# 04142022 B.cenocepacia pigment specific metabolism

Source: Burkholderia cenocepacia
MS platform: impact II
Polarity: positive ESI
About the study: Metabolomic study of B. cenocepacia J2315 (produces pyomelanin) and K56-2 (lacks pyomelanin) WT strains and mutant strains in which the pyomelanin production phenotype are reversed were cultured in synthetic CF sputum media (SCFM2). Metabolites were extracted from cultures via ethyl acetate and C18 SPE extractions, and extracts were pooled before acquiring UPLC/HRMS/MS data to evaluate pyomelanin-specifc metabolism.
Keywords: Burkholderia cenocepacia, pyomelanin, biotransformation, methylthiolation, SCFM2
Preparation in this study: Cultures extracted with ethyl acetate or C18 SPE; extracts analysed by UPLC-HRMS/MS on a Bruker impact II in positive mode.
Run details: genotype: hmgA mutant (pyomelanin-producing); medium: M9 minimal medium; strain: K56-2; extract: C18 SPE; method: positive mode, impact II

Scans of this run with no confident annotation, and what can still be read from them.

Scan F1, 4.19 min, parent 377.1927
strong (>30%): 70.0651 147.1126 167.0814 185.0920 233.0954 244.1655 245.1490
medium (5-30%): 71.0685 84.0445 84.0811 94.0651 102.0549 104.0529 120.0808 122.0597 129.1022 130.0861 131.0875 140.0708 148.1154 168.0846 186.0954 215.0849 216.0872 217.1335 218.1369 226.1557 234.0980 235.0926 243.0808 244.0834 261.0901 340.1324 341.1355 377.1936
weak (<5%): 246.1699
By mass alone: 147.1126 C6H15N2O2+, 140.0708 C7H10NO2+, 129.1022 C6H13N2O+, 120.0808 C8H10N+, 102.0549 C4H8NO2+, 94.0651 C6H8N+, 84.0811 C5H10N+, 84.0445 C4H6NO+, 70.0651 C4H8N+. Commonly read as 120.0808 (phenylalanine immonium), 84.0811 (lysine or pipecolate immonium), 84.0445 (glutamate or glutamine fragment), though other structures fit.

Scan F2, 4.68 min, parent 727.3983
strong (>30%): 284.1239 727.3967 [precursor]
medium (5-30%): 70.0651 [C4H8N+] 86.0963 [C5H12N+] 155.0814 [C7H11N2O2+] 186.1237 [C8H16N3O2+] 215.1390 [C10H19N2O3+] 231.1705 [C11H23N2O3+] 244.1661 [C11H22N3O3+] 256.1288 285.1269 300.1553 369.2131 397.2085 514.2861 [C23H40N5O8+] 515.2893
weak (<5%): 214.1184 [C9H16N3O3+] 243.1330 [C11H19N2O4+]
Tentative composition C32H55N8O11+.

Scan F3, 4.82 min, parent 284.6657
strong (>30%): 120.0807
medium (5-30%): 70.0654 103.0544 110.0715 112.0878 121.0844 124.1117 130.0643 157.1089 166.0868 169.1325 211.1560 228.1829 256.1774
By mass alone: 70.0654 C4H8N+. Commonly read as 70.0654 (proline immonium), though other structures fit.

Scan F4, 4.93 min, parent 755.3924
strong (>30%): 212.1030 [C9H14N3O3+] 229.1546 [C11H21N2O3+] 244.1293 440.2503 755.3924 [precursor]
medium (5-30%): 70.0650 [C4H8N+] 86.0965 [C5H12N+] 147.0768 [C5H11N2O3+] 167.0814 [C8H11N2O2+] 169.1333 [C9H17N2O+] 173.1281 [C8H17N2O2+] 184.1083 [C8H14N3O2+] 195.0764 [C9H11N2O3+] 201.1233 [C9H17N2O3+] 203.0664 211.1440 [C11H19N2O2+] 213.1058 230.1577 245.1320 309.1474 [C20H21O3+] 326.1720 343.1978 441.2535 753.4494
weak (<5%): 183.1490 [C10H19N2O+] 264.1361 316.1509 527.2451
Likely formula C33H54N8O12 ([M+H]+, ion C33H55N8O12+). This scan alone may not settle the call.

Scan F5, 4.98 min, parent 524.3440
strong (>30%): 70.0650 [C4H8N+] 116.0707 [C5H10NO2+] 169.1335 [C9H17N2O+] 185.1644 [C10H21N2O+] 197.1281 [C10H17N2O2+] 312.1921 [C15H26N3O4+] 409.2806 [C21H37N4O4+]
medium (5-30%): 71.0686 72.0806 [C4H10N+] 86.0965 [C5H12N+] 110.0702 [C5H8N3+] 120.0807 [C8H10N+] 129.1020 [C6H13N2O+] 136.0752 [C8H10NO+] 170.1372 183.1499 [C10H19N2O+] 198.1297 211.1464 213.1591 [C11H21N2O2+] 215.1395 [C10H19N2O3+] 229.1547 [C11H21N2O3+] 263.1390 [C14H19N2O3+] 310.2117 [C16H28N3O3+] 313.1947 410.2828 524.3439 [precursor]
Tentatively CC(C)CC(NC(=O)C(N)C(C)C)C(=O)N1CCCC1C(=O)NC(C(=O)N1CCCC1C(=O)O)C(C)C or a related isomer (C26H45N5O6, [M+H]+). Class: Polypeptides.
Possible structures for C26H45N5O6 [M+H]+ (probability): CC(C)CC(NC(=O)C(N)C(C)C)C(=O)N1CCCC1C(=O)NC(C(=O)N1CCCC1C(=O)O)C(C)C: 0.59 | CCC(C)C(NC(=O)C(N)C(C)C)C(=O)N1CCCC1C(=O)NC(C(=O)N1CCCC1C(=O)O)C(C)C (in silico): 0.03 | not listed: 0.38

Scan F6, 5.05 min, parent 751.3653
strong (>30%): 70.0652 [C4H8N+] 261.1231 [C14H17N2O3+] 263.1389 [C14H19N2O3+] 326.1708 [C15H24N3O5+] 751.3655 [precursor]
medium (5-30%): 72.0807 [C4H10N+] 120.0806 [C8H10N+] 136.0755 [C8H10NO+] 166.0864 [C9H12NO2+] 169.1336 [C9H17N2O+] 181.0965 [C9H13N2O2+] 197.1283 [C10H17N2O2+] 209.0918 [C10H13N2O3+] 212.1023 [C9H14N3O3+] 229.1546 [C11H21N2O3+] 233.1283 [C13H17N2O2+] 244.1293 [C10H18N3O4+] 264.1426 327.1755 342.1812 [C19H24N3O3+] 360.1929 440.2491 489.2347 [C24H33N4O7+]
weak (<5%): 86.0963 [C5H12N+] 167.0845 [C13H11+] 184.1080 [C8H14N3O2+] 217.1339 [C13H17N2O+] 226.1176 [C10H16N3O3+] 229.1182 230.1142 [C9H16N3O4+] 234.1320 262.1263 343.1949 490.2390 668.3633 [C35H50N5O8+] 686.3973
Likely CC(C)C(NC(=O)C1CCCN1C(=O)C(N)Cc1ccc(O)cc1)C(=O)NC(CCC(=O)O)C(=O)N1CCCC1C(=O)NC(Cc1ccccc1)C(=O)O or a close isomer (C38H50N6O10, [M+H]+).
Possible structures for C38H50N6O10 [M+H]+ (probability): CC(C)C(NC(=O)C1CCCN1C(=O)C(N)Cc1ccc(O)cc1)C(=O)NC(CCC(=O)O)C(=O)N1CCCC1C(=O)NC(Cc1ccccc1)C(=O)O: 0.71 | CC(C)C(NC(=O)C(N)Cc1ccc(O)cc1)C(=O)N1CCCC1C(=O)NC(CCC(=O)O)C(=O)N1CCCC1C(=O)NC(Cc1ccccc1)C(=O)O: 0.04 | not listed: 0.25

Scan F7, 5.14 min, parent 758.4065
strong (>30%): 70.0651 [C4H8N+] 217.1333 [C13H17N2O+] 227.1023 [C10H15N2O4+] 245.1144 344.1817 758.4062
medium (5-30%): 120.0808 [C8H10N+] 169.0969 [C8H13N2O2+] 171.1131 [C8H15N2O2+] 199.1069 [C9H15N2O3+] 199.1437 [C10H19N2O2+] 229.1187 229.1547 [C11H21N2O3+] 246.1202 247.1286 268.1651 [C13H22N3O3+] 345.1844 588.3016 [C29H42N5O8+] 755.3993 756.4025
weak (<5%): 72.0806 [C4H10N+] 86.0965 [C5H12N+] 171.1487 [C9H19N2O+] 183.1492 [C10H19N2O+] 211.1443 [C11H19N2O2+] 212.1031 [C9H14N3O3+] 215.1387 [C10H19N2O3+] 218.1371 228.1072 230.1159 316.1658 [C17H22N3O3+] 326.1710 413.2177 489.2351 491.2514
Likely formula C37H55N7O10 ([M+H]+, ion C37H56N7O10+).

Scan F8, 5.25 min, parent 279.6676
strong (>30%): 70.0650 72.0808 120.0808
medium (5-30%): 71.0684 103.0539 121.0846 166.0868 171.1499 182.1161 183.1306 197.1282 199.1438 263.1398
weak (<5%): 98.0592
By mass alone: 72.0808 C4H10N+, 70.0650 C4H8N+. Commonly read as 70.0650 (proline immonium), though other structures fit.

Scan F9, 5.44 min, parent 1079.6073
strong (>30%): 1079.6075 [precursor]
medium (5-30%): 215.1394 [C10H19N2O3+] 228.1342 [C10H18N3O3+] 308.1962 [C16H26N3O3+] 325.1869 409.2438 537.3037 638.3514 852.4821 853.4848 865.4792
weak (<5%): 200.1388 [C9H18N3O2+] 229.1400 280.2016 [C15H26N3O2+] 309.1999 316.1868 326.1976 331.1614 391.2333 410.2479 422.2383 426.2342 426.2693 444.2468 519.2936 535.3240 538.3062 541.2985 620.3408 621.3434 636.3699 639.3555 764.4308 834.4716 854.4856 866.4801
Tentatively CCC(C)C(NC(=O)C(N)CC(N)=O)C(=O)N1CCCC1C(=O)N1CCCC1C(=O)NC(CC(C)C)C(=O)NC(C(=O)NC(CCC(N)=O)C(=O)NC(C(=O)N1CCCC1C(=O)NC(C(=O)O)C(C)C)C(C)O)C(C)O or a related isomer (C49H82N12O15, [M+H]+).
Possible structures for C49H82N12O15 [M+H]+ (probability): CCC(C)C(NC(=O)C(N)CC(N)=O)C(=O)N1CCCC1C(=O)N1CCCC1C(=O)NC(CC(C)C)C(=O)NC(C(=O)NC(CCC(N)=O)C(=O)NC(C(=O)N1CCCC1C(=O)NC(C(=O)O)C(C)C)C(C)O)C(C)O: 0.23 | not listed: 0.77

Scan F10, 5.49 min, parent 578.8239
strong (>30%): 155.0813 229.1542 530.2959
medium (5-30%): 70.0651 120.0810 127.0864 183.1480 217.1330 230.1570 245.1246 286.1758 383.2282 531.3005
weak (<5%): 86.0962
By mass alone: 120.0810 C8H10N+, 70.0651 C4H8N+. Commonly read as 70.0651 (proline immonium), though other structures fit.

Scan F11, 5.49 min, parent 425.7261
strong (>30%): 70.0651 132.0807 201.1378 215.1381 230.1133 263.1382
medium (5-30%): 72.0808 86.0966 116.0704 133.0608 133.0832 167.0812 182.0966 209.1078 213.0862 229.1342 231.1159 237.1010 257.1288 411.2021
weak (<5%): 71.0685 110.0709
By mass alone: 132.0807 C9H10N+, 116.0704 C5H10NO2+, 86.0966 C5H12N+, 72.0808 C4H10N+, 70.0651 C4H8N+. Commonly read as 70.0651 (proline immonium), though other structures fit.

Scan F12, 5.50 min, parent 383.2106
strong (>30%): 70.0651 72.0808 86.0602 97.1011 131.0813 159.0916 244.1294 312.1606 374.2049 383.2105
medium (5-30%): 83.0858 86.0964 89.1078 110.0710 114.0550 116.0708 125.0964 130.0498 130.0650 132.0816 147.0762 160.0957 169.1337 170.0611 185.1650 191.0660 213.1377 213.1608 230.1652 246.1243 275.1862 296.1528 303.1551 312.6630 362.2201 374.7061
By mass alone: 169.1337 C9H17N2O+, 159.0916 C10H11N2+, 147.0762 C5H11N2O3+, 131.0813 C5H11N2O2+, 130.0650 C9H8N+, 130.0498 C5H8NO3+, 125.0964 C8H13O+, 116.0708 C5H10NO2+, 114.0550 C5H8NO2+, 110.0710 C5H8N3+, 97.1011 C7H13+, 89.1078 C4H13N2+, 86.0964 C5H12N+, 86.0602 C4H8NO+, 83.0858 C6H11+, 72.0808 C4H10N+, 70.0651 C4H8N+. Commonly read as 159.0916 (tryptophan immonium), 130.0650 (indole methylene), 86.0964 (leucine or isoleucine immonium), though other structures fit.

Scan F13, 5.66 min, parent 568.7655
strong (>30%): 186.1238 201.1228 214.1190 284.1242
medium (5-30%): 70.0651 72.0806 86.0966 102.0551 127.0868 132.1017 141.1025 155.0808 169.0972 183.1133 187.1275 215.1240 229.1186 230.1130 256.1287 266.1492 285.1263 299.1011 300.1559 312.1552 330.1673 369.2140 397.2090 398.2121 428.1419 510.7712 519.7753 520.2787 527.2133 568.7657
By mass alone: 141.1025 C7H13N2O+, 127.0868 C6H11N2O+, 102.0551 C4H8NO2+, 86.0966 C5H12N+, 72.0806 C4H10N+, 70.0651 C4H8N+. Commonly read as 86.0966 (leucine or isoleucine immonium), 70.0651 (proline immonium), though other structures fit.

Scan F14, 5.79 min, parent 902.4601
strong (>30%): 212.1033 [C9H14N3O3+] 229.1551 [C11H21N2O3+] 902.4618 [precursor]
medium (5-30%): 70.0654 [C4H8N+] 120.0810 [C8H10N+] 184.1084 [C8H14N3O2+] 201.1239 [C9H17N2O3+] 230.1585 309.1499 332.1248 343.1993 350.1350 435.2246 440.2512
weak (<5%): 167.0819 [C8H11N2O2+] 195.0764 [C9H11N2O3+] 213.1061 351.1372 447.1892
Tentatively CCC(C)C(NC(=O)C1CCCN1C(=O)C(CC(N)=O)NC(=O)C1CCCN1C(=O)C(NC(=O)C(CC(=O)O)NC(=O)C(CO)NC(=O)C(N)Cc1ccccc1)C(C)CC)C(=O)O or a related isomer (C42H63N9O13, [M+H]+). Class: Peptidomimetics.
Possible structures for C42H63N9O13 [M+H]+ (probability): CCC(C)C(NC(=O)C1CCCN1C(=O)C(CC(N)=O)NC(=O)C1CCCN1C(=O)C(NC(=O)C(CC(=O)O)NC(=O)C(CO)NC(=O)C(N)Cc1ccccc1)C(C)CC)C(=O)O: 0.15 | not listed: 0.85

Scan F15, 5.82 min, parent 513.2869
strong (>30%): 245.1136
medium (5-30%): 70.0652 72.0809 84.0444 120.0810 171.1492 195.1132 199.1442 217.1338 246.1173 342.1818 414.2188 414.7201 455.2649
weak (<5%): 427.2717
By mass alone: 171.1492 C9H19N2O+, 120.0810 C8H10N+, 84.0444 C4H6NO+, 72.0809 C4H10N+, 70.0652 C4H8N+. Commonly read as 70.0652 (proline immonium), though other structures fit.

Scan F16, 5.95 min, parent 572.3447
strong (>30%): 70.0653 [C4H8N+] 217.1336 [C13H17N2O+] 572.3430 [precursor]
medium (5-30%): 72.0810 [C4H10N+] 86.0965 [C5H12N+] 98.0604 [C5H8NO+] 110.0714 [C5H8N3+] 116.0703 [C5H10NO2+] 120.0810 [C8H10N+] 126.0548 [C6H8NO2+] 133.0612 [C4H9N2O3+] 169.1340 [C9H17N2O+] 183.1498 [C10H19N2O+] 195.1126 [C10H15N2O2+] 197.1286 [C10H17N2O2+] 229.1540 [C11H21N2O3+] 245.1281 [C14H17N2O2+] 263.1388 [C14H19N2O3+] 279.1703 [C15H23N2O3+] 342.1817 [C19H24N3O3+] 360.1927 376.2234 [C20H30N3O4+] 473.2755 [C25H37N4O5+] 474.2812
weak (<5%): 121.0841 167.1189 171.1500 [C9H19N2O+] 198.1306 218.1366 359.1562 377.2254
Tentatively CC(C)CC(NC(=O)C(Cc1ccccc1)NC(=O)C1CCCN1C(=O)C1CCCN1C(=O)C(N)C(C)C)C(=O)O or a related isomer (C30H45N5O6, [M+H]+). Class: Polypeptides.
Possible structures for C30H45N5O6 [M+H]+ (probability): CC(C)CC(NC(=O)C(Cc1ccccc1)NC(=O)C1CCCN1C(=O)C1CCCN1C(=O)C(N)C(C)C)C(=O)O: 0.61 | not listed: 0.39
